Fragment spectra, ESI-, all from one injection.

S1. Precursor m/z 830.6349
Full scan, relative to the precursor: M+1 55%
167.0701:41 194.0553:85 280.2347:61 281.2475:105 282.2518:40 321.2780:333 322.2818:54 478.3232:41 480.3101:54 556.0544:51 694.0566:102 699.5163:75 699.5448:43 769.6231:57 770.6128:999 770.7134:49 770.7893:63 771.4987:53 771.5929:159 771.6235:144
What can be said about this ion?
Probably HexCer 38:1;O3, C44H85NO9, as [M+CH3COO]-. Confidence 0.75. Retention time: 14.7 min. CE 20.
Peak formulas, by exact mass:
167.0701: C9H11O3-
281.2475: C18H33O2-
321.2780: C21H37O2-
699.5163: C43H71O7-
770.6128: C44H84NO9- (loss of C2H4O2)

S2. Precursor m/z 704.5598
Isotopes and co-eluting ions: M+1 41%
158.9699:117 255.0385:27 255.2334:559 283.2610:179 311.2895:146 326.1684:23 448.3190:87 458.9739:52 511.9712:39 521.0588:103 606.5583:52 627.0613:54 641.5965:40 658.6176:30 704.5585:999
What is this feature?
Tentative composition C39H79NO7P-. Retention time: 14.7 min. CE 20.

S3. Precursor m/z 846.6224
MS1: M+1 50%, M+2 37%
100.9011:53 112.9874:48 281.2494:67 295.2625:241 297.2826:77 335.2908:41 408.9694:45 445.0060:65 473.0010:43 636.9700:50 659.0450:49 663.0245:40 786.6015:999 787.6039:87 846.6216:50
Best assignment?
Probably PE 39:1, C44H86NO8P, as [M+CH3COO]-. Confidence 0.75. Retention time: 14.8 min. CE 20.
Peak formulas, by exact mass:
112.9874: C4HO4-
295.2625: C19H35O2-
786.6015: C44H85NO8P- (loss of C2H4O2)
846.6216: C46H89NO10P- (precursor)

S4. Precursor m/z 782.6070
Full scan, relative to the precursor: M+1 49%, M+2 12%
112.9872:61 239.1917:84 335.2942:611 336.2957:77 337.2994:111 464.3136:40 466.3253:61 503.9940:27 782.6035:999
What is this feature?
Probably PE O-40:3, C45H86NO7P, as [M-H]-. Confidence 0.86. Retention time: 14.8 min. CE 20.
Peak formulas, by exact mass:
112.9872: C4HO4-
335.2942: C22H39O2-
464.3136: C23H47NO6P-
782.6035: C45H85NO7P- (precursor)

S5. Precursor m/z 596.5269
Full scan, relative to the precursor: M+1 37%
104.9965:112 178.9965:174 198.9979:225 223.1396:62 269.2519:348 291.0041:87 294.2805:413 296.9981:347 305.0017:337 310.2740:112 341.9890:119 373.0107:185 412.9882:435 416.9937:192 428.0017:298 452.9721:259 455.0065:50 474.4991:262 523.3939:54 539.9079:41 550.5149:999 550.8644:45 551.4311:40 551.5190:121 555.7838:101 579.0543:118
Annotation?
The ion is C36H70NO5-. Some main peaks are unassigned, so the spectrum may be mixed. Retention time: 14.8 min. CE 20.

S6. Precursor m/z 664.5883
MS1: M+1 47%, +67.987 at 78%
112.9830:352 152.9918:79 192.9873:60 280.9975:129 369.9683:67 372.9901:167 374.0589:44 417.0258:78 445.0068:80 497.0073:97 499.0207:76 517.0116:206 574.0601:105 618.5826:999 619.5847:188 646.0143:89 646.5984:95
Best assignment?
Tentative composition C41H78NO5-. Retention time: 14.9 min. CE 20.

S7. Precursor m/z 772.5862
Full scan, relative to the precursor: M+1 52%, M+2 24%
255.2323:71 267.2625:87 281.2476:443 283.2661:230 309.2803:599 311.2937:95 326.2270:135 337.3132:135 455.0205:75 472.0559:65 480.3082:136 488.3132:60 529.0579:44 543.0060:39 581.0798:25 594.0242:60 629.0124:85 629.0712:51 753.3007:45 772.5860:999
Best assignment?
The ion is C43H83NO8P-. Retention time: 14.9 min. CE 20.

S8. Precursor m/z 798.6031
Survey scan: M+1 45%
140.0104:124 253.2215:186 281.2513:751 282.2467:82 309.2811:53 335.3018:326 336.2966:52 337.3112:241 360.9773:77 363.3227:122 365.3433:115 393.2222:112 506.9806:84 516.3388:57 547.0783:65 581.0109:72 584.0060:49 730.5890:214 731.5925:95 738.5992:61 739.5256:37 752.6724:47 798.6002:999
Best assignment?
The ion is C45H85NO8P-. Retention time: 14.9 min. CE 20.

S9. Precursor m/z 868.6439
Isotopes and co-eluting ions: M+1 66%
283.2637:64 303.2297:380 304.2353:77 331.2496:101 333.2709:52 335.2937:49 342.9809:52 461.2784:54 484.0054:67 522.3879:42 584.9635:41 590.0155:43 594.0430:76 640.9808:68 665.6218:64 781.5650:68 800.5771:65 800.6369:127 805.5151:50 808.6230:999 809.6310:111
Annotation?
A weak lead: PE O-42:4, C47H88NO7P, [M+CH3COO]-. Confidence 0.65. Retention time: 14.9 min. CE 20.
Peak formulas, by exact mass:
283.2637: C18H35O2-
331.2496: C21H33NO2-•
335.2937: C22H39O2-
665.6218: C46H81O2-
800.5771: C44H83NO9P- (loss of C5H8)
808.6230: C47H87NO7P- (loss of C2H4O2)

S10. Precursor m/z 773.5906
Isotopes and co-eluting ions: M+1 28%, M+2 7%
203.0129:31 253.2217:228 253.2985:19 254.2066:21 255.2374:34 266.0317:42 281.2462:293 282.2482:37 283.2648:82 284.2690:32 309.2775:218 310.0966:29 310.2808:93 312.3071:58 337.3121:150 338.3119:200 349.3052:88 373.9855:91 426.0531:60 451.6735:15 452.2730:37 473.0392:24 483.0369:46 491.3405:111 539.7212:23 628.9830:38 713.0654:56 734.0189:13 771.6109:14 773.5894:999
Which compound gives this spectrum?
The ion is C43H83NO8P-. What was isolated is the M+1 isotope of that ion. Retention time: 15.0 min. CE 20.

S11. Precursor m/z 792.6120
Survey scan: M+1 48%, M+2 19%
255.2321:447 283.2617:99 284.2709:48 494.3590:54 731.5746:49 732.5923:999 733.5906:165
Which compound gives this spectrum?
The ion is C43H87NO9P-. Retention time: 15.0 min. CE 20.

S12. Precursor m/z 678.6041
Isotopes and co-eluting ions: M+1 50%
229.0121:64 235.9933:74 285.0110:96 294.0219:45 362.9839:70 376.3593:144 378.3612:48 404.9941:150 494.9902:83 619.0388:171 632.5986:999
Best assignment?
Tentative formulas, best first: C42H80NO5- (23% of fragment height). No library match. Retention time: 15.0 min. CE 20.

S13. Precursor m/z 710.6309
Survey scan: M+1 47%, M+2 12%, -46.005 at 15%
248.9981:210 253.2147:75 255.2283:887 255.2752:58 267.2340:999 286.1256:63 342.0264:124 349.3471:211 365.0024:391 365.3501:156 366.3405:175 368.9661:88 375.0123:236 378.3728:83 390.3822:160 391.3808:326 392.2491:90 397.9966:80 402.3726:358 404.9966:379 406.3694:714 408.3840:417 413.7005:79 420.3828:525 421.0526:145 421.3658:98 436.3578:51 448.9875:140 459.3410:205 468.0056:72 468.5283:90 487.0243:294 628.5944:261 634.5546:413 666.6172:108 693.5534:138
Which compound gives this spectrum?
The ion is C43H84NO6-. A better scan would help confirm this. Retention time: 15.0 min. CE 40.

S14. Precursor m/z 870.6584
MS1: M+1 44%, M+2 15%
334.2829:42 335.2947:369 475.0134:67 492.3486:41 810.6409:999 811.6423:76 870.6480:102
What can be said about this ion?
Tentative composition C49H93NO9P-. Retention time: 15.1 min. CE 20.

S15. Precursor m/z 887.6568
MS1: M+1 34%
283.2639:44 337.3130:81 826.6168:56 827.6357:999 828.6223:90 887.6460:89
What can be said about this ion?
[M+HCOO]- of PC 40:2, C48H92NO8P. What was isolated is the M+1 isotope of that ion. Confidence 0.90. Retention time: 15.1 min. CE 20.

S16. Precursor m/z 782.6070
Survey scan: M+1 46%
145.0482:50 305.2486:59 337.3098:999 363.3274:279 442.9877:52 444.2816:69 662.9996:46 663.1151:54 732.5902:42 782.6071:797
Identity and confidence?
Probably PE O-40:3, C45H86NO7P, as [M-H]-. Confidence 0.88. Retention time: 15.2 min. CE 20.
Peak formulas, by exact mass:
305.2486: C20H33O2-
337.3098: C22H41O2-
732.5902: C41H83NO7P- (loss of C4H2)
782.6071: C45H85NO7P- (precursor)

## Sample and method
Mass spectrometer: Agilent 6560 Ion Mobility
Method: negative mode, DDA, reversed phase lipidomics
Run type: pooled QC
Sample metadata: material: Kidney; chromatography: Reversed phase; Thermo Hypersil GOLD aQ (100 x 2.1mm,1.9um)
Dataset: Hypertonic stress promotes intracellular lipid accumulation via glutamine anaplerosis
